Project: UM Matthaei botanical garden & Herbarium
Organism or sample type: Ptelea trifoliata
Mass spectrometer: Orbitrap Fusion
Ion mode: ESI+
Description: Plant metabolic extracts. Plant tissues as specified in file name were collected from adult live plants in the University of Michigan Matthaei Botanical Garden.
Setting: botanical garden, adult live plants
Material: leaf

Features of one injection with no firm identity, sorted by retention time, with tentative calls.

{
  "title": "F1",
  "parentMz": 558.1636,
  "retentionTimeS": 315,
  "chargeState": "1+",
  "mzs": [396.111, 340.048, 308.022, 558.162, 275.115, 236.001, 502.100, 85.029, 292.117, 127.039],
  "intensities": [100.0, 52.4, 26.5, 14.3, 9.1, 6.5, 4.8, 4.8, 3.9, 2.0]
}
Losses from the precursor: C6H10O5 to 396.111. Formula candidates: C24H32NO12S+, score 0.84. Assuming C24H32NO12S+: fragment formulas: 502.100 C20H24NO12S+, 396.111 C18H22NO7S+, 340.048 C14H14NO7S+, 308.022 C13H10NO6S+, 236.001 C10H6NO4S+, 85.029 C4H5O2+. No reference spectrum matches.

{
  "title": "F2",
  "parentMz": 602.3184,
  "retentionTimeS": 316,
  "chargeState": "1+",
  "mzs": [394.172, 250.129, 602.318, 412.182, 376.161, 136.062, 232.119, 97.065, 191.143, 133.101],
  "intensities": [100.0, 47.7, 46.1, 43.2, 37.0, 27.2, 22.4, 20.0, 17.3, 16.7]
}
Ion formula probably C29H48NO12+. This scan alone may not settle the call.
Peaks: 602.318 = C29H48NO12+ precursor; 412.182 = C16H30NO11+; 394.172 = C16H28NO10+; 376.161 = C16H26NO9+; 250.129 = C10H20NO6+; 232.119 = C10H18NO5+; 191.143 = C13H19O+; 133.101 = C10H13+; 97.065 = C6H9O+

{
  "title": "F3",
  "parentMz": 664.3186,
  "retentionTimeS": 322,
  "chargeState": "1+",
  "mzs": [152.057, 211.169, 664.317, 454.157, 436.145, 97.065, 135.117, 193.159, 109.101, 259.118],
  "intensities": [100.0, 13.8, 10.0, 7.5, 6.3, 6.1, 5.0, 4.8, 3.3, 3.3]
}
Ion formula probably C30H50NO15+. This scan alone may not settle the call.

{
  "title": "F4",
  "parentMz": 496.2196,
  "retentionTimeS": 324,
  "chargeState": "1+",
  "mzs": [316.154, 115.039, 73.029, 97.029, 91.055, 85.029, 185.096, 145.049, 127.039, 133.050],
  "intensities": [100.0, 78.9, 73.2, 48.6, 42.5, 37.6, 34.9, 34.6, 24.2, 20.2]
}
Low-mass fragments fit 115.039 C5H7O3+, 97.029 C5H5O2+, 91.055 C7H7+, 85.029 C4H5O2+, 73.029 C3H5O2+. Formula candidates: C24H34NO10+, score 0.23. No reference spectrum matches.

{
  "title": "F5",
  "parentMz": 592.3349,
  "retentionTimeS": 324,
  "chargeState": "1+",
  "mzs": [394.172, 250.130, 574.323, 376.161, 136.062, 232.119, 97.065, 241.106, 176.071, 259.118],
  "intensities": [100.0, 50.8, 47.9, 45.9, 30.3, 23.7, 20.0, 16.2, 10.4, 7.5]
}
Low-mass fragments fit 97.065 C6H9O+. No formula scored well. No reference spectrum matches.

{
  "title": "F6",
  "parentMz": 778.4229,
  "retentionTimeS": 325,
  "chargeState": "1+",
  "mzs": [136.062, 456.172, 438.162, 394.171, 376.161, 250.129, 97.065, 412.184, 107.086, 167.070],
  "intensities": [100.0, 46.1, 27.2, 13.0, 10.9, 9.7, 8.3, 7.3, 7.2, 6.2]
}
Low-mass fragments fit 107.086 C8H11+, 97.065 C6H9O+. No formula scored well. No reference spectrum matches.

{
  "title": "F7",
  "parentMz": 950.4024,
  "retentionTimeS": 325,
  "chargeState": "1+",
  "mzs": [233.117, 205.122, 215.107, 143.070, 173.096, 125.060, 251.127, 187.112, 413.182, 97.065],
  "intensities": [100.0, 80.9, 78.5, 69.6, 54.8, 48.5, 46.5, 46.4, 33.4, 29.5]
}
Low-mass fragments fit 125.060 C7H9O2+, 97.065 C6H9O+. No formula scored well. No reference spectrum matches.

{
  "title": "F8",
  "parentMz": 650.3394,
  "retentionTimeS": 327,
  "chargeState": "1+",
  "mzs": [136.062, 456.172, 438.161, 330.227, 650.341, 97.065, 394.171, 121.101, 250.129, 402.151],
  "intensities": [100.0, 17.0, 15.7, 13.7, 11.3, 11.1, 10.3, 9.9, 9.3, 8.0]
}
Ion formula probably C31H48N5O10+.
Peaks: 650.341 = C31H48N5O10+ precursor; 456.172 = C18H26N5O9+; 438.161 = C18H24N5O8+; 402.151 = C16H24N3O9+; 136.062 = C5H6N5+; 121.101 = C9H13+; 97.065 = C6H9O+

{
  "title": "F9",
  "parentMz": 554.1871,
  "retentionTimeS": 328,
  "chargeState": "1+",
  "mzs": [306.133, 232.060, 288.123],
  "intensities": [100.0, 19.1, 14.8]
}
Likely formula C25H31NO13 ([M+H]+, ion C25H32NO13+).
Peaks: 306.133 = C16H20NO5+; 288.123 = C16H18NO4+; 232.060 = C12H10NO4+

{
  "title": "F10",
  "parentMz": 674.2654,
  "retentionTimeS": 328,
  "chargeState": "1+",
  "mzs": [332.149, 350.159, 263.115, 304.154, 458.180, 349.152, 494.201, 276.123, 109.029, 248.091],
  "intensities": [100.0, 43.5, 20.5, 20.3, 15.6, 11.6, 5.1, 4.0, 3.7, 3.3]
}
Ion formula probably C30H44NO16+.
Peaks: 494.201 = C24H32NO10+; 458.180 = C21H30O11+•; 350.159 = C18H24NO6+; 349.152 = C18H23NO6+•; 332.149 = C18H22NO5+; 304.154 = C17H22NO4+; 263.115 = C14H17NO4+•

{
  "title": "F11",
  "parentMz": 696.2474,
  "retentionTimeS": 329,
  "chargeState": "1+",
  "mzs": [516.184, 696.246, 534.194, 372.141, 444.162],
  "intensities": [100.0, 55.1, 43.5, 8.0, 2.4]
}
Losses from the precursor: C6H10O5 to 534.194, C6H12O6 to 516.184. Formula candidates: C30H43NNaO16+, score 0.41. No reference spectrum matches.

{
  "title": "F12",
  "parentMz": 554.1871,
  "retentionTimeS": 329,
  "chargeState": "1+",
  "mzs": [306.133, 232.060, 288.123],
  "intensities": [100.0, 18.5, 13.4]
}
Likely formula C25H31NO13 ([M+H]+, ion C25H32NO13+).
Peaks: 306.133 = C16H20NO5+; 288.123 = C16H18NO4+; 232.060 = C12H10NO4+

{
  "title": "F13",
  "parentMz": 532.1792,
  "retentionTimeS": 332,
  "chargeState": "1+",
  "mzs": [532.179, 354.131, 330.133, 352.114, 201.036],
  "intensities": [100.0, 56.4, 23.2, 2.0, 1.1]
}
Ion formula probably C24H31NNaO11+. This ion alone may not settle the call.
Peaks: 532.179 = C24H31NNaO11+ precursor; 354.131 = C18H21NNaO5+

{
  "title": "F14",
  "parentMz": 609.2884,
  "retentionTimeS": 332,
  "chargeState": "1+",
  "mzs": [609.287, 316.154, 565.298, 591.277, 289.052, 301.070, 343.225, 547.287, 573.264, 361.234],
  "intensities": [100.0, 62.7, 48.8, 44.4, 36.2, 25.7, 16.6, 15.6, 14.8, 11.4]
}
Likely formula C29H46O12 ([M+Na]+, ion C29H46NaO12+).
Peaks: 609.287 = C29H46NaO12+ precursor; 591.277 = C29H44NaO11+; 565.298 = C28H46NaO10+; 547.287 = C28H44NaO9+; 361.234 = C20H34NaO4+; 301.070 = C16H13O6+; 289.052 = C9H14NaO9+

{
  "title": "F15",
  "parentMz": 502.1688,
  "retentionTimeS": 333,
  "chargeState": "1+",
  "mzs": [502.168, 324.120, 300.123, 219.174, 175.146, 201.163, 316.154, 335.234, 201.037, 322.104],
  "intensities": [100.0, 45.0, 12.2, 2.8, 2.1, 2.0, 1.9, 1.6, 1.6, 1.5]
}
Likely formula C23H29NO10 ([M+Na]+, ion C23H29NNaO10+).
Peaks: 502.168 = C23H29NNaO10+ precursor; 324.120 = C17H19NNaO4+; 300.123 = C17H18NO4+; 219.174 = C15H23O+; 201.163 = C15H21+

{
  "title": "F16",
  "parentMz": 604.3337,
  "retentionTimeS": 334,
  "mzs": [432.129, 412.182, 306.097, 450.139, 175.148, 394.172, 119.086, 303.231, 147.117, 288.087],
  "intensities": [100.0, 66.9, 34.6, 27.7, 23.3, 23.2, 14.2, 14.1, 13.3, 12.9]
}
Ion formula probably C29H50NO12+.
Peaks: 432.129 = C18H24O12+•; 412.182 = C16H30NO11+; 394.172 = C16H28NO10+; 306.097 = C15H16NO6+; 303.231 = C20H31O2+; 288.087 = C15H14NO5+; 175.148 = C13H19+; 147.117 = C11H15+; 119.086 = C9H11+

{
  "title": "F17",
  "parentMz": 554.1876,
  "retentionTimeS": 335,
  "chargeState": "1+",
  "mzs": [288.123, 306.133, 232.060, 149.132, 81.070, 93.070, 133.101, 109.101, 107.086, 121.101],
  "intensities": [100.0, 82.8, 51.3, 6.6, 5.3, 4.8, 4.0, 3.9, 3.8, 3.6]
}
Likely formula C25H31NO13 ([M+H]+, ion C25H32NO13+).
Peaks: 306.133 = C16H20NO5+; 288.123 = C16H18NO4+; 232.060 = C12H10NO4+; 149.132 = C11H17+; 133.101 = C10H13+; 93.070 = C7H9+; 81.070 = C6H9+

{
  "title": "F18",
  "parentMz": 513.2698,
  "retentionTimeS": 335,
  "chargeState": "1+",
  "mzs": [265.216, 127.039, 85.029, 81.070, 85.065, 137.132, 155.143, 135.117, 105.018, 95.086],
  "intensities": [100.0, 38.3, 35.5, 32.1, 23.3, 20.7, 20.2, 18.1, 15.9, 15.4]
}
Likely formula C26H40O10 ([M+H]+, ion C26H41O10+).
Peaks: 265.216 = C17H29O2+; 155.143 = C10H19O+; 137.132 = C10H17+; 135.117 = C10H15+; 127.039 = C6H7O3+; 105.018 = C3H5O4+; 95.086 = C7H11+; 85.065 = C5H9O+; 85.029 = C4H5O2+; 81.070 = C6H9+

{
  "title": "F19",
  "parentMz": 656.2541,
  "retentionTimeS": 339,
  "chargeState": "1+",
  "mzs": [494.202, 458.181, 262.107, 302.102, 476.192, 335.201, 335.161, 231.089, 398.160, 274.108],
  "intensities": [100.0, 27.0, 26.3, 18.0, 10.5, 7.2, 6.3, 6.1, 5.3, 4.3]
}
Likely formula C30H41NO15 ([M+H]+, ion C30H42NO15+).
Peaks: 494.202 = C24H32NO10+; 476.192 = C24H30NO9+; 458.181 = C24H28NO8+; 398.160 = C22H24NO6+; 335.201 = C23H27O2+; 302.102 = C16H16NO5+; 274.108 = C15H16NO4+; 262.107 = C14H16NO4+

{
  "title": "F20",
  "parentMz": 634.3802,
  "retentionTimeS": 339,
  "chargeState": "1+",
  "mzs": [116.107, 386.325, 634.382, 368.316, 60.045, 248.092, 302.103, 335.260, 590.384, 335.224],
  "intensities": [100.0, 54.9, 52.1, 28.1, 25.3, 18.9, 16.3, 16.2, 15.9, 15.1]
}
Low-mass fragments fit 116.107 C6H14NO+, 60.045 C2H6NO+. No formula scored well. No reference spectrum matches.

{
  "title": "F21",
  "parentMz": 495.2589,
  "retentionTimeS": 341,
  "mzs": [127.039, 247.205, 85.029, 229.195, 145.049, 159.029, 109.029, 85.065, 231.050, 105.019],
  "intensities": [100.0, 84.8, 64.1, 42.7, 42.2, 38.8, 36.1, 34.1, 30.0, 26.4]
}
Ion formula probably C26H39O9+.
Peaks: 247.205 = C17H27O+; 231.050 = C9H11O7+; 229.195 = C17H25+; 159.029 = C6H7O5+; 145.049 = C6H9O4+; 127.039 = C6H7O3+; 109.029 = C6H5O2+; 105.019 = C3H5O4+; 85.065 = C5H9O+; 85.029 = C4H5O2+

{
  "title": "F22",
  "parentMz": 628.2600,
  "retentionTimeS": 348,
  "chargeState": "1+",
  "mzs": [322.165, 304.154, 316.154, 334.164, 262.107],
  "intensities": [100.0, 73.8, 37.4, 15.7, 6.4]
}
Ion formula probably C29H42NO14+.
Peaks: 334.164 = C18H24NO5+; 322.165 = C17H24NO5+; 316.154 = C18H22NO4+; 304.154 = C17H22NO4+; 262.107 = C14H16NO4+

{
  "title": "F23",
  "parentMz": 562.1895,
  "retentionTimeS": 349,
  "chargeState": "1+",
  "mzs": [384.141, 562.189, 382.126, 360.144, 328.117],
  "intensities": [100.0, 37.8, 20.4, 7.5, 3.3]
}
Likely formula C25H33NO12 ([M+Na]+, ion C25H33NNaO12+). This ion alone may not settle the call.
Peaks: 562.189 = C25H33NNaO12+ precursor; 384.141 = C19H23NNaO6+; 382.126 = C19H21NNaO6+; 360.144 = C19H22NO6+

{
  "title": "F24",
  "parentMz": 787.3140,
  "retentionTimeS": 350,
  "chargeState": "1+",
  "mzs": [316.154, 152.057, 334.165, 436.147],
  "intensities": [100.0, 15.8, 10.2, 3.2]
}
The ion is C38H52NaO16+. This scan alone may not settle the call.

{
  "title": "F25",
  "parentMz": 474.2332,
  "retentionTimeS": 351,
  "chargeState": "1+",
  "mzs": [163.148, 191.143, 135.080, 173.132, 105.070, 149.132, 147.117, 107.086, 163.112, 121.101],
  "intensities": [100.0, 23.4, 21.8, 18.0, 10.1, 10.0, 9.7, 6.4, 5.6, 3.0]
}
Likely formula C22H32O10 ([M+NH4]+, ion C22H36NO10+). This ion alone may not settle the call.
Peaks: 191.143 = C13H19O+; 173.132 = C13H17+; 163.148 = C12H19+; 163.112 = C11H15O+; 149.132 = C11H17+; 147.117 = C11H15+; 135.080 = C9H11O+; 107.086 = C8H11+; 105.070 = C8H9+

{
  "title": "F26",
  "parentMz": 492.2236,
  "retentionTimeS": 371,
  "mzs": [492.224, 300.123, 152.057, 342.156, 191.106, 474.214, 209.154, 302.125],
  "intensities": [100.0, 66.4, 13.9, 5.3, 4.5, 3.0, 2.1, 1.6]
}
Ion formula probably C26H30N5O5+.
Peaks: 492.224 = C26H30N5O5+ precursor; 474.214 = C26H28N5O4+; 342.156 = C17H20N5O3+; 300.123 = C17H18NO4+; 191.106 = C12H15O2+; 152.057 = C5H6N5O+

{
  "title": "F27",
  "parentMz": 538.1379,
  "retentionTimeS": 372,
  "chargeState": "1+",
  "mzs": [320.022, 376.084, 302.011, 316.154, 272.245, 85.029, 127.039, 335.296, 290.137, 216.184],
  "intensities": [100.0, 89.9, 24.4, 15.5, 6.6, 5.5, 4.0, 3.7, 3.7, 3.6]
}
Ion formula probably C20H28NO16+. This scan alone may not settle the call.
Peaks: 127.039 = C6H7O3+; 85.029 = C4H5O2+

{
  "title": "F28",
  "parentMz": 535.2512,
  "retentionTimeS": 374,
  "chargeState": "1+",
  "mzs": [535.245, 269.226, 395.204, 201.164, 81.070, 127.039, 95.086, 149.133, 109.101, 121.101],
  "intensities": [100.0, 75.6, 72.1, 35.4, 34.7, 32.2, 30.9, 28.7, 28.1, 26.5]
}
Low-mass fragments fit 149.133 C11H17+, 127.039 C6H7O3+, 121.101 C9H13+, 109.101 C8H13+, 95.086 C7H11+, 81.070 C6H9+. Formula candidates: C23H39N2O12+, score 0.33; C26H40NaO10+, score 0.08. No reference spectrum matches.

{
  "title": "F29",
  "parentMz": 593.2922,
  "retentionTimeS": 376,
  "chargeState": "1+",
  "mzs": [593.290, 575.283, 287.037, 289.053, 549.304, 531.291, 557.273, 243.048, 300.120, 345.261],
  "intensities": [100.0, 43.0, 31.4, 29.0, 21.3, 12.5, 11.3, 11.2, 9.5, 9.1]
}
Likely formula C29H46O11 ([M+Na]+, ion C29H46NaO11+). Likely class: Prenol lipids.
Peaks: 593.290 = C29H46NaO11+ precursor; 575.283 = C29H44NaO10+; 549.304 = C28H46NaO9+; 531.291 = C28H44NaO8+; 289.053 = C9H14NaO9+; 287.037 = C9H12NaO9+; 243.048 = C8H12NaO7+

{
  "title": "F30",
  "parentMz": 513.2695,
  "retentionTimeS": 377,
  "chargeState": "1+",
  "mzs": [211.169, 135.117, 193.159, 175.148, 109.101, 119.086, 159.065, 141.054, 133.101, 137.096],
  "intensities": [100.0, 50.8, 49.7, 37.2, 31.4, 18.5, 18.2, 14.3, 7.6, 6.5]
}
Formula candidates: C26H41O10+, score 0.85. Assuming C26H41O10+: fragments: 211.169 C13H23O2+, 193.159 C13H21O+, 175.148 C13H19+, 159.065 C7H11O4+, 141.054 C7H9O3+, 137.096 C9H13O+, 135.117 C10H15+, 133.101 C10H13+, 119.086 C9H11+, 109.101 C8H13+. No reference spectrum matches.
